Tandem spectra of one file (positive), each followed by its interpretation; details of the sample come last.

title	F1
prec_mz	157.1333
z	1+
52.5398 : 85
113.1075 : 100 = C6H13N2+ (loss of C2H4O)
//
The ion is C8H17N2O+. A better scan would help confirm this. Retention 684 s. Collision energy 50.

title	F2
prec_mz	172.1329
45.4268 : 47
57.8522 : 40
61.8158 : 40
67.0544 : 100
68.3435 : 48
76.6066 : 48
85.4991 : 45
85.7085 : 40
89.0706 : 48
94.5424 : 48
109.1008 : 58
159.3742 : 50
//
The ion is C9H18NO2+. Some main peaks are unassigned, so the spectrum may be mixed. Retention 683 s. Collision energy 50.

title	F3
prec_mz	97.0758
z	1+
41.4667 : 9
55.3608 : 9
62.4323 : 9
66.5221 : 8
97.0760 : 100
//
The ion is C5H9N2+. A better scan would help confirm this. Retention 685 s. Collision energy 50.

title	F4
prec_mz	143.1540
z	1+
41.2480 : 16
47.2635 : 15
62.2793 : 15
63.5101 : 16
66.3159 : 17
72.0809 : 54 = C4H10N+ (loss of C4H9N)
100.1119 : 100 = C6H14N+ (loss of C2H5N)
//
The ion is C8H19N2+. Retention 684 s. Collision energy 50.

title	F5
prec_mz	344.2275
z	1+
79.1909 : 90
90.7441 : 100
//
Tentative composition C14H34NO8+. A better scan would help confirm this. Some main peaks are unassigned, so the spectrum may be mixed. Retention 685 s. Collision energy 50.

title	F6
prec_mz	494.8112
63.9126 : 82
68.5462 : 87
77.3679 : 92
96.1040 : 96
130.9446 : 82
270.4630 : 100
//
Likely inorganic or metal-containing ion. A better scan would help confirm this. Retention 685 s. Collision energy 50.

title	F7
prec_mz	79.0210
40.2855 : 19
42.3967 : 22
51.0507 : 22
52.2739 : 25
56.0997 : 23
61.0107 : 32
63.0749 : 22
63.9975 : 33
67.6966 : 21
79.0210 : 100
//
Tentatively Dimethyl sulfoxide, C[S+](C)[O-] or a related isomer (C2H6OS, [M+H]+). Retention 685 s. Collision energy 50.

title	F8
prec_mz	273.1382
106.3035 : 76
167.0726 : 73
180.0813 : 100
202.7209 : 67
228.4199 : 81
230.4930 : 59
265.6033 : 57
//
Ion C19H17N2+, likely [M+H]+ of C19H16N2; structure open. Some main peaks are unassigned, so the spectrum may be mixed. The spectrum may be mixed. Retention 683 s. Collision energy 50.

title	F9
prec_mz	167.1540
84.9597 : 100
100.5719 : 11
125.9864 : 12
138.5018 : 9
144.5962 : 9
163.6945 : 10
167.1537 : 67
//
Likely inorganic or metal-containing ion. A better scan would help confirm this. The spectrum may be mixed. Retention 684 s. Collision energy 50.

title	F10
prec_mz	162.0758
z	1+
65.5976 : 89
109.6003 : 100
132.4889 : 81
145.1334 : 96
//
The ion is C6H12NO4+. A better scan would help confirm this. Some main peaks are unassigned, so the spectrum may be mixed. Retention 683 s. Collision energy 50.

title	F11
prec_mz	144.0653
52.0231 : 16
52.9681 : 17
53.9135 : 20
55.0543 : 31 = C4H7+ (loss of C2H3NO3)
72.0808 : 100 = C4H10N+ (loss of C2O3)
96.0435 : 24 = C5H6NO+ (loss of CH4O2)
98.0601 : 30 = C5H8NO+ (loss of CH2O2)
126.0535 : 18
144.0654 : 70 = precursor
//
The ion is C6H10NO3+. A better scan would help confirm this. The spectrum may be mixed. Retention 683 s. Collision energy 50.
Ranked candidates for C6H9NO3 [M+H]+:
5,6-dimethylmorpholine-2,3-dione, CC1NC(=O)C(=O)OC1C: 0.14
Trimethadione, CN1C(=O)OC(C)(C)C1=O: 0.07
6-hydroxy-2,3,3a,4,6,6a-hexahydrofuro[3,2-b]pyrrol-5-one, O=C1NC2CCOC2C1O: 0.04
other: 0.75

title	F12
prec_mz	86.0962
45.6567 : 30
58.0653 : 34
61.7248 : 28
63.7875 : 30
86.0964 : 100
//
The ion is C5H12N+. A better scan would help confirm this. Retention 684 s. Collision energy 50.

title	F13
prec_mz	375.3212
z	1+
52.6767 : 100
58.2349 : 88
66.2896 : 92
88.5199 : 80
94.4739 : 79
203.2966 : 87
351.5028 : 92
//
Tentative composition C20H43N2O4+. A better scan would help confirm this. Some main peaks are unassigned, so the spectrum may be mixed. Retention 684 s. Collision energy 50.

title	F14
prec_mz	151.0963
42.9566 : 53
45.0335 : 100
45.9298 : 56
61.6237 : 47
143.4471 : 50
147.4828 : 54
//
Ion C6H15O4+, likely [M+H]+ of C6H14O4; structure open. Some main peaks are unassigned, so the spectrum may be mixed. Retention 685 s. Collision energy 50.

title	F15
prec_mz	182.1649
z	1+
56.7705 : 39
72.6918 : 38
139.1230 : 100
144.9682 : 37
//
The ion is C10H20N3+. A better scan would help confirm this. Retention 683 s. Collision energy 50.

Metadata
Organism or sample type: Homo sapiens (uninfected)
Mass spectrometer: Thermo Orbitrap Exploris 240
Time: 12 h
Health: uninfected
Dose: 41 µM
Material: red blood cells
Sample: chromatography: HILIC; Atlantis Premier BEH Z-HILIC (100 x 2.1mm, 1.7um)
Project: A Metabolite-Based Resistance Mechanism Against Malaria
